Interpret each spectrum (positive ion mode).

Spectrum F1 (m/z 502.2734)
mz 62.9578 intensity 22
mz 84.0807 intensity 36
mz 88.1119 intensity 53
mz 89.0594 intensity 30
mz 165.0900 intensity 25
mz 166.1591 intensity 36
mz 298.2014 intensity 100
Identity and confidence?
By mass alone: 166.1591 C11H20N+, 89.0594 C4H9O2+, 88.1119 C5H14N+, 84.0807 C5H10N+. Commonly read as 89.0594 (polyethylene glycol unit), 84.0807 (lysine or pipecolate immonium), though other structures fit. No formula scored well. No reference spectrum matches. The spectrum may be mixed. tR 2.6 min. CE 30.

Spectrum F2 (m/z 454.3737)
mz 85.1015 intensity 42 (C6H13+)
mz 88.1118 intensity 100
mz 89.0595 intensity 69 (C4H9O2+)
mz 133.0862 intensity 53 (C6H13O3+)
mz 351.1394 intensity 57
Which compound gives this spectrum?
Best ion formula, uncertain: C23H52NO7+. This scan alone may not settle the call. Confidence 0.78. The spectrum may be mixed. tR 2.6 min. CE 30.

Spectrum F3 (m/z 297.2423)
mz 54.0399 intensity 42
mz 109.1010 intensity 100 (C8H13+)
mz 123.0800 intensity 53 (C8H11O+)
mz 137.0970 intensity 55
mz 137.1313 intensity 58 (C10H17+)
mz 149.1325 intensity 53 (C11H17+)
mz 167.1073 intensity 48 (C10H15O2+)
mz 239.7952 intensity 44
mz 279.2325 intensity 74
What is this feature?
Tentatively the lipid FA 18:2;O (C18H32O3, [M+H]+). Confidence 0.65. The spectrum may be mixed. tR 2.6 min. CE 30.

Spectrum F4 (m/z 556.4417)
mz 71.0854 intensity 40 (C5H11+)
mz 85.1009 intensity 36 (C6H13+)
mz 89.0595 intensity 100 (C4H9O2+)
mz 119.0852 intensity 96 (C9H11+)
mz 133.0859 intensity 81 (C6H13O3+)
mz 177.1119 intensity 29 (C8H17O4+)
mz 241.9319 intensity 17
What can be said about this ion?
Likely Octaethylene glycol monododecyl ether, CCCCCCCCCCCCOCCOCCOCCOCCOCCOCCOCCOCCO or a close isomer (C28H58O9, [M+NH4]+). Confidence 0.77. tR 2.6 min. CE 30.
Possible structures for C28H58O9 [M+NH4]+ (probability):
  Octaethylene glycol monododecyl ether, CCCCCCCCCCCCOCCOCCOCCOCCOCCOCCOCCOCCO (0.77)
  other (0.23)

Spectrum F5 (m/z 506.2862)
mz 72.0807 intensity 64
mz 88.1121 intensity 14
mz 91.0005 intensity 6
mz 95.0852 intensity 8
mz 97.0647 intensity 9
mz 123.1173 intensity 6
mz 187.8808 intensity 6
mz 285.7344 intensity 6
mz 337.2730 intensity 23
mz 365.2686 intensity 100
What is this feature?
Ranked ion formulas (unconfirmed): C26H40N3O7+, score 0.52. Top candidate: [M+H]+ of C26H39N3O7. Assuming C26H40N3O7+: assigned ions: 365.2686 C22H37O4+, 337.2730 C21H37O3+, 123.1173 C9H15+, 97.0647 C6H9O+, 95.0852 C7H11+, 88.1121 C5H14N+, 72.0807 C4H10N+. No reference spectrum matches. The spectrum may be mixed. tR 2.6 min. CE 30.

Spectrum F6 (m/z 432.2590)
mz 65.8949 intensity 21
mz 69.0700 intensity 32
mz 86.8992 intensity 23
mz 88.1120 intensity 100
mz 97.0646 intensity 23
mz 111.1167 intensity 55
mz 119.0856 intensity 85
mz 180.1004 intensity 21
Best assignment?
Ranked ion formulas (unconfirmed): C21H38NO8+, score 0.79. Assuming C21H38NO8+: fragment formulas: 119.0856 C9H11+, 111.1167 C8H15+, 97.0646 C6H9O+, 69.0700 C5H9+. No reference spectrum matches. The spectrum may be mixed. tR 2.6 min. CE 30.

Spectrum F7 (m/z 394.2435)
mz 85.1011 intensity 58 (C6H13+)
mz 89.0596 intensity 100 (C4H9O2+)
mz 101.0592 intensity 65 (C5H9O2+)
mz 126.0362 intensity 70
Best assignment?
Best ion formula, uncertain: C18H36NO8+. Another ion of the same compound would help confirm this. Confidence 0.66. The spectrum may be mixed. tR 2.6 min. CE 30.

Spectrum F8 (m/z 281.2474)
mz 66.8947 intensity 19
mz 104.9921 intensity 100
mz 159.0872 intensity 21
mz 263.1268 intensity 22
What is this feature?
Best ion formula, uncertain: C18H33O2+. This scan alone may not settle the call. Some main peaks are unassigned, so the spectrum may be mixed. The spectrum may be mixed. tR 2.6 min. CE 30.

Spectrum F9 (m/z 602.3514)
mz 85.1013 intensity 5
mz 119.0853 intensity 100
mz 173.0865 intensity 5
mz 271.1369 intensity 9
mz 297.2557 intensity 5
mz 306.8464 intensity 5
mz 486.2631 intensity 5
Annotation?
By mass alone: 119.0853 C9H11+, 85.1013 C6H13+. No formula scored well. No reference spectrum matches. tR 2.6 min. CE 30.

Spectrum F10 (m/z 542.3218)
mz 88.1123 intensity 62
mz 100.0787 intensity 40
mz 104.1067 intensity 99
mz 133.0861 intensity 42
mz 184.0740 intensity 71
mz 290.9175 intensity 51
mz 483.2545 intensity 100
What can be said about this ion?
Best ion formula, uncertain: C26H50NNaO7P+. This scan alone may not settle the call. The spectrum may be mixed. tR 2.7 min. CE 30.

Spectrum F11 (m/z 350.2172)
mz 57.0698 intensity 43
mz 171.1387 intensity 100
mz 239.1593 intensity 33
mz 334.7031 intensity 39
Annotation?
Best ion formula, uncertain: C16H32NO7+. This scan alone may not settle the call. tR 2.7 min. CE 30.

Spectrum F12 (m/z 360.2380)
mz 62.9163 intensity 44
mz 88.1123 intensity 100 (C5H14N+)
mz 99.0445 intensity 55 (C5H7O2+)
mz 113.0597 intensity 48 (C6H9O2+)
mz 137.0970 intensity 47
What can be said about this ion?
Best ion formula, uncertain: C18H34NO6+. Confidence 0.54. The spectrum may be mixed. tR 2.7 min. CE 30.

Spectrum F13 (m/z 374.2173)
mz 74.0963 intensity 42 (C4H12N+)
mz 88.1118 intensity 100 (C5H14N+)
mz 120.0399 intensity 41
mz 123.0800 intensity 48 (C8H11O+)
mz 342.0840 intensity 45
What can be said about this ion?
Best ion formula, uncertain: C18H32NO7+. This scan alone may not settle the call. Confidence 0.86. The spectrum may be mixed. tR 2.7 min. CE 30.

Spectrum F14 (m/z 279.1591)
mz 57.0701 intensity 4 (C4H9+)
mz 66.0009 intensity 3
mz 149.0232 intensity 100 (C8H5O3+)
Identity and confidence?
[M+H]+ of C16H22O4; a weak lead is Dibutyl phthalate, CCCCOC(=O)c1ccccc1C(=O)OCCCC or something close to it. Class: Benzene and substituted derivatives. Confidence 0.54. The spectrum may be mixed. tR 2.7 min. CE 30.
Possible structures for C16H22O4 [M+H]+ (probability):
  Dibutyl phthalate, CCCCOC(=O)c1ccccc1C(=O)OCCCC (0.32)
  Diisobutyl phthalate, CC(C)COC(=O)c1ccccc1C(=O)OCC(C)C (0.09)
  Octyl hydrogen phthalate, CCCCCCCCOC(=O)c1ccccc1C(=O)O (0.06)
  other (0.53)

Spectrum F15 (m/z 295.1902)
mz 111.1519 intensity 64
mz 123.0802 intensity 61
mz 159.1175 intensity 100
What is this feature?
Composition C17H27O4+; not identified further. This scan alone may not settle the call. The spectrum may be mixed. tR 2.7 min. CE 30.

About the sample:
Sample origin: Caenorhabditis elegans
Acquired on: Thermo Orbitrap ID-X Tribrid
Genotype: wild type
Material: whole worms (day 1 adults)
Medium: NGM plates with OP50, 51 mM NaCl
Method: positive mode lipidomics, C18
Time: day 1 adult
Sample: sample source: C.Elegans tissue
Title: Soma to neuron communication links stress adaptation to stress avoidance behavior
